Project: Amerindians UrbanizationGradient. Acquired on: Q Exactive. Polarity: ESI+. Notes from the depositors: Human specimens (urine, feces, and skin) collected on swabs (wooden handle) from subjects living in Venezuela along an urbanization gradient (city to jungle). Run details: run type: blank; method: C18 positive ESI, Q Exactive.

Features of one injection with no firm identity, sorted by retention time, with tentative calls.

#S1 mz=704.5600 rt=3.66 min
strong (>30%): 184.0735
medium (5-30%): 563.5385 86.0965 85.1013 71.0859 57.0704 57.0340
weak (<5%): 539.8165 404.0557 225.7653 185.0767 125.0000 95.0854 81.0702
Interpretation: Best ion formula, uncertain: C39H79NO7P+. Likely class: Glycerophospholipids. (p = 0.79).
Peak assignments: m/z 57.0340 C3H5O+; m/z 57.0704 C4H9+; m/z 71.0859 C5H11+; m/z 85.1013 C6H13+; m/z 86.0965 C5H12N+; m/z 184.0735 C5H15NO4P+; m/z 563.5385 C37H71O3+

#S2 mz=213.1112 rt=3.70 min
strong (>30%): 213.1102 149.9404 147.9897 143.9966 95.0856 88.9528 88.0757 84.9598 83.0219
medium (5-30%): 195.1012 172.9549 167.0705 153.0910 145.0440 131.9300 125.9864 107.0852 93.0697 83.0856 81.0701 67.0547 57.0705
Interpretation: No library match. Formula: undetermined. Mass differences fit H2O to 195.1012, C2H6O to 167.0705, C2H4O2 to 153.0910, C5H8O4 to 81.0701. Fragments with one fitting formula: 107.0852 C8H11+, 95.0856 C7H11+, 93.0697 C7H9+, 88.0757 C4H10NO+, 83.0856 C6H11+, 81.0701 C6H9+, 67.0547 C5H7+, 57.0705 C4H9+.

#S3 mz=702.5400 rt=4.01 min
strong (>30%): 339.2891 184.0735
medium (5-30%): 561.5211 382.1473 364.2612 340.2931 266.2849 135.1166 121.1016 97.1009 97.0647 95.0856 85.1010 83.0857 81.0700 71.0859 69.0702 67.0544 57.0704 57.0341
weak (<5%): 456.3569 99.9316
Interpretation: Best ion formula, uncertain: C39H77NO7P+. Likely class: Glycerophospholipids. (p = 0.75).
Peak assignments: m/z 57.0341 C3H5O+; m/z 57.0704 C4H9+; m/z 67.0544 C5H7+; m/z 69.0702 C5H9+; m/z 71.0859 C5H11+; m/z 81.0700 C6H9+; m/z 83.0857 C6H11+; m/z 85.1010 C6H13+; m/z 95.0856 C7H11+; m/z 97.0647 C6H9O+; m/z 97.1009 C7H13+; m/z 121.1016 C9H13+; m/z 135.1166 C10H15+; m/z 184.0735 C5H15NO4P+; m/z 266.2849 C18H36N+; m/z 339.2891 C21H39O3+; m/z 364.2612 C18H39NO4P+; m/z 561.5211 C37H69O3+

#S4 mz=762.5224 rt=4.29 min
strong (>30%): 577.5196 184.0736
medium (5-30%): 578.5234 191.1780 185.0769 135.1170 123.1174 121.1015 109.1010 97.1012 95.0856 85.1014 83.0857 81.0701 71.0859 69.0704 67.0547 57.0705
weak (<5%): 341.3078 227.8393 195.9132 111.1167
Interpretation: Probably PS 34:1, C40H76NO10P, as [M+H]+. (p = 0.84).
Peak assignments: m/z 57.0705 C4H9+; m/z 67.0547 C5H7+; m/z 69.0704 C5H9+; m/z 71.0859 C5H11+; m/z 81.0701 C6H9+; m/z 83.0857 C6H11+; m/z 85.1014 C6H13+; m/z 95.0856 C7H11+; m/z 97.1012 C7H13+; m/z 109.1010 C8H13+; m/z 111.1167 C8H15+; m/z 121.1015 C9H13+; m/z 123.1174 C9H15+; m/z 135.1170 C10H15+; m/z 184.0736 C5H15NO4P+; m/z 577.5196 C37H69O4+

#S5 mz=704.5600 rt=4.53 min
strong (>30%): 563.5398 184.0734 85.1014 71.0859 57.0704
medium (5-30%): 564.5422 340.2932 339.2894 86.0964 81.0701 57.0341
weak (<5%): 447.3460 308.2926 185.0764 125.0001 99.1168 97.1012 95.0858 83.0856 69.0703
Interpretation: Best ion formula, uncertain: C39H79NO7P+. Likely class: Glycerophospholipids. (p = 0.79).
Peak assignments: m/z 57.0341 C3H5O+; m/z 57.0704 C4H9+; m/z 69.0703 C5H9+; m/z 71.0859 C5H11+; m/z 81.0701 C6H9+; m/z 83.0856 C6H11+; m/z 85.1014 C6H13+; m/z 86.0964 C5H12N+; m/z 184.0734 C5H15NO4P+; m/z 339.2894 C21H39O3+; m/z 563.5398 C37H71O3+

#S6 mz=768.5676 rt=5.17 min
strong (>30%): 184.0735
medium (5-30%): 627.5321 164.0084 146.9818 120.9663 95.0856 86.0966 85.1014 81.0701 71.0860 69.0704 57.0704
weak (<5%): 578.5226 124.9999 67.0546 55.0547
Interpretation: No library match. Formula: undetermined. Fragments with one fitting formula: 95.0856 C7H11+, 86.0966 C5H12N+, 85.1014 C6H13+, 81.0701 C6H9+, 71.0860 C5H11+, 69.0704 C5H9+, 57.0704 C4H9+.

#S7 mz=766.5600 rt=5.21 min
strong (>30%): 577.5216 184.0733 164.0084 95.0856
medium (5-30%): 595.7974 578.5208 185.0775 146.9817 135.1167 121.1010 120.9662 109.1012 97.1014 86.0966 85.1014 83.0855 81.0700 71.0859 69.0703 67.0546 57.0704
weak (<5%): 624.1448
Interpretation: Ion formula C40H81NO10P+; adduct and structure open. Likely class: Glycerophospholipids. A better scan would help confirm this. (p = 0.92).
Peak assignments: m/z 57.0704 C4H9+; m/z 67.0546 C5H7+; m/z 69.0703 C5H9+; m/z 71.0859 C5H11+; m/z 81.0700 C6H9+; m/z 83.0855 C6H11+; m/z 85.1014 C6H13+; m/z 95.0856 C7H11+; m/z 97.1014 C7H13+; m/z 109.1012 C8H13+; m/z 121.1010 C9H13+; m/z 135.1167 C10H15+; m/z 184.0733 C5H15NO4P+; m/z 577.5216 C37H69O4+

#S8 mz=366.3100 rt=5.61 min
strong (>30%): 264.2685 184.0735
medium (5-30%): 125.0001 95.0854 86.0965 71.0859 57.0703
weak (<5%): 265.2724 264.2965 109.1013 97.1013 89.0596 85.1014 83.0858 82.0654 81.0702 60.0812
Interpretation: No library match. Formula: undetermined. Fragments with one fitting formula: 95.0854 C7H11+, 86.0965 C5H12N+, 71.0859 C5H11+, 57.0703 C4H9+.

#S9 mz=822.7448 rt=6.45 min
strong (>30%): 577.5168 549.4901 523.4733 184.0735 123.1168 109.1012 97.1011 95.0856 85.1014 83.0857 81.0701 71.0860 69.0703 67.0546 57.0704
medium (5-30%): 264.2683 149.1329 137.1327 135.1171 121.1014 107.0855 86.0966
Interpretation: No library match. Formula: undetermined. Fragments with one fitting formula: 149.1329 C11H17+, 137.1327 C10H17+, 135.1171 C10H15+, 123.1168 C9H15+, 121.1014 C9H13+, 109.1012 C8H13+, 107.0855 C8H11+, 97.1011 C7H13+, 95.0856 C7H11+, 86.0966 C5H12N+, 85.1014 C6H13+, 83.0857 C6H11+, 81.0701 C6H9+, 71.0860 C5H11+, 69.0703 C5H9+, 67.0546 C5H7+, 57.0704 C4H9+.

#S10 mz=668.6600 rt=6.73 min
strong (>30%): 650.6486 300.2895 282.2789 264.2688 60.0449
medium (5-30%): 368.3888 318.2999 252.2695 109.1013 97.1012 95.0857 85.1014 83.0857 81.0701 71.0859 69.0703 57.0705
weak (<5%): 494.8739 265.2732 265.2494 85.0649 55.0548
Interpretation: Probably Cer 42:0;O3, C42H85NO4, as [M+H]+. (p = 0.71).
Peak assignments: m/z 55.0548 C4H7+; m/z 57.0705 C4H9+; m/z 60.0449 C2H6NO+; m/z 69.0703 C5H9+; m/z 71.0859 C5H11+; m/z 81.0701 C6H9+; m/z 83.0857 C6H11+; m/z 85.0649 C5H9O+; m/z 85.1014 C6H13+; m/z 95.0857 C7H11+; m/z 97.1012 C7H13+; m/z 109.1013 C8H13+; m/z 252.2695 C17H34N+; m/z 264.2688 C18H34N+; m/z 282.2789 C18H36NO+; m/z 300.2895 C18H38NO2+; m/z 318.2999 C18H40NO3+; m/z 368.3888 C24H50NO+; m/z 650.6486 C42H84NO3+ (loss of H2O)

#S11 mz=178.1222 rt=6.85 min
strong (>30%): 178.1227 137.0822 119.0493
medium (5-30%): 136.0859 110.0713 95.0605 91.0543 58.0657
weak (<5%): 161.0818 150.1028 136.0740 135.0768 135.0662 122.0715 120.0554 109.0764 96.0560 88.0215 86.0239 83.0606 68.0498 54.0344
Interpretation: Ion formula C11H16NO+; adduct and structure open.

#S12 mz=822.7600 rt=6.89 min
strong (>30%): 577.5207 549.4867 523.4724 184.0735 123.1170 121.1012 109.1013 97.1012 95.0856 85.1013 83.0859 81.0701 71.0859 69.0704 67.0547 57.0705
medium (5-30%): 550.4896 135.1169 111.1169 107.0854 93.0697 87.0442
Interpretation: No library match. Formula: undetermined. Fragments with one fitting formula: 135.1169 C10H15+, 123.1170 C9H15+, 121.1012 C9H13+, 111.1169 C8H15+, 109.1013 C8H13+, 107.0854 C8H11+, 97.1012 C7H13+, 95.0856 C7H11+, 93.0697 C7H9+, 87.0442 C4H7O2+, 85.1013 C6H13+, 83.0859 C6H11+, 81.0701 C6H9+, 71.0859 C5H11+, 69.0704 C5H9+, 67.0547 C5H7+, 57.0705 C4H9+.

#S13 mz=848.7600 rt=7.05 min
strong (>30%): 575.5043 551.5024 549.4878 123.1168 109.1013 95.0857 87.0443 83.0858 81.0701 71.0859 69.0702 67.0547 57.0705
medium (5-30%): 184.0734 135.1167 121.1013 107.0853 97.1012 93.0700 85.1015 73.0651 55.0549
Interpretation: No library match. Formula: undetermined. Fragments with one fitting formula: 135.1167 C10H15+, 123.1168 C9H15+, 121.1013 C9H13+, 109.1013 C8H13+, 107.0853 C8H11+, 97.1012 C7H13+, 95.0857 C7H11+, 93.0700 C7H9+, 87.0443 C4H7O2+, 85.1015 C6H13+, 83.0858 C6H11+, 81.0701 C6H9+, 71.0859 C5H11+, 69.0702 C5H9+, 67.0547 C5H7+, 57.0705 C4H9+, 55.0549 C4H7+.
